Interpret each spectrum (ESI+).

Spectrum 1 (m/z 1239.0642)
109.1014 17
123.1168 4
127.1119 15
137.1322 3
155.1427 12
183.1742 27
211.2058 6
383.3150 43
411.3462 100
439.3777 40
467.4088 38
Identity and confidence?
By mass alone: 127.1119 C8H15O+, 109.1014 C8H13+. tR 9.5 min.

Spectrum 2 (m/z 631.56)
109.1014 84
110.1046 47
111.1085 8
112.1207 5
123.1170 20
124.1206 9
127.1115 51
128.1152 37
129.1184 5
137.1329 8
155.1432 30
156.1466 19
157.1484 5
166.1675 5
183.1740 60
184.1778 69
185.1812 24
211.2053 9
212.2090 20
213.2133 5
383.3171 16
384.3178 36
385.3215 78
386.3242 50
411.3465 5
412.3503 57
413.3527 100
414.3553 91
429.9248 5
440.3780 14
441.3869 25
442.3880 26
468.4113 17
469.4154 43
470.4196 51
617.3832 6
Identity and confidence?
By mass alone: 155.1432 C10H19O+, 137.1329 C10H17+, 123.1170 C9H15+, 109.1014 C8H13+. tR 9.5 min.

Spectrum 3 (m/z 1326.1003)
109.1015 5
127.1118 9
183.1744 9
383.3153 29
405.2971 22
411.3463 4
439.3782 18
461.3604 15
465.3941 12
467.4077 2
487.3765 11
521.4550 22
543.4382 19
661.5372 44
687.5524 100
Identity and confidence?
By mass alone: 127.1118 C8H15O+, 109.1015 C8H13+. tR 10.1 min.

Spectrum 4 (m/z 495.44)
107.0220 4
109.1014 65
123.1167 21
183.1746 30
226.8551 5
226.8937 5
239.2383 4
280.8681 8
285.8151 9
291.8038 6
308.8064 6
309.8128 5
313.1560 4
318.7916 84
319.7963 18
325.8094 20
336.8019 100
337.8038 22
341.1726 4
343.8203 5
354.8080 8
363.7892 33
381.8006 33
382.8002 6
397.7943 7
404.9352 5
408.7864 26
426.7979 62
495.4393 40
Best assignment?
By mass alone: 123.1167 C9H15+, 109.1014 C8H13+. tR 10.1 min.

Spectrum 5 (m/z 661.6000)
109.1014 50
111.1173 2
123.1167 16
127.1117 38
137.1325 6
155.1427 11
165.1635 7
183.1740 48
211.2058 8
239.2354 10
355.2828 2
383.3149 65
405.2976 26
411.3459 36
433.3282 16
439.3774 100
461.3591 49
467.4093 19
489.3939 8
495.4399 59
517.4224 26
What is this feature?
By mass alone: 165.1635 C12H21+, 137.1325 C10H17+, 127.1117 C8H15O+, 123.1167 C9H15+, 109.1014 C8H13+. tR 10.1 min.

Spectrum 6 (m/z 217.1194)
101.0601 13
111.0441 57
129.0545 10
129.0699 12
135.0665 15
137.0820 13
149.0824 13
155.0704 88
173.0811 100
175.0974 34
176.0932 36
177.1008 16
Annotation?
By mass alone: 155.0704 C8H11O3+, 135.0665 C6H7N4+, 111.0441 C6H7O2+, 101.0601 C5H9O2+. tR 10.3 min.

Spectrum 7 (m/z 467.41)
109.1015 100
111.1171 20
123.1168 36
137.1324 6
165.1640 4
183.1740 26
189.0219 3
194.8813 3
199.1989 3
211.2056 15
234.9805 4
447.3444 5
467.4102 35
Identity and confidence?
By mass alone: 137.1324 C10H17+, 123.1168 C9H15+, 111.1171 C8H15+, 109.1015 C8H13+. tR 10.9 min.

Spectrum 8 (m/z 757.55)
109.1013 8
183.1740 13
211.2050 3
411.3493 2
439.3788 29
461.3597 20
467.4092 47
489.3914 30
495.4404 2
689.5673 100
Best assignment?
By mass alone: 109.1013 C8H13+. tR 10.9 min.

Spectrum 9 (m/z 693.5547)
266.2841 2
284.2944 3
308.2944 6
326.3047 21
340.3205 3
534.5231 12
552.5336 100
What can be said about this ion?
Not annotated. tR 11.5 min.

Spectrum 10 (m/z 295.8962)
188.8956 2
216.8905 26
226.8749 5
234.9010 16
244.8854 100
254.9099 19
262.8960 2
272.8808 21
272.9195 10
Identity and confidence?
Reads as inorganic or metal-containing ion. (p = 0.80). tR 11.9 min.

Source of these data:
The study covers: Homo sapiens, Felis catus
Mass spectrometer: qExactive
Preparation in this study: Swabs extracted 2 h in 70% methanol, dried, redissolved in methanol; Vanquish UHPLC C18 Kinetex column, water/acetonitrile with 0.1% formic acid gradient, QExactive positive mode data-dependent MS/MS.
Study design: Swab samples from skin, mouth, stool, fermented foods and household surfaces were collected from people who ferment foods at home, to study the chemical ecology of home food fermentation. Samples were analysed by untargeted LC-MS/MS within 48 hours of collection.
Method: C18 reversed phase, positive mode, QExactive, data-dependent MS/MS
Extract: 70% methanol swab extract
Data set: Fermentation Festival Samples GNPS
MassIVE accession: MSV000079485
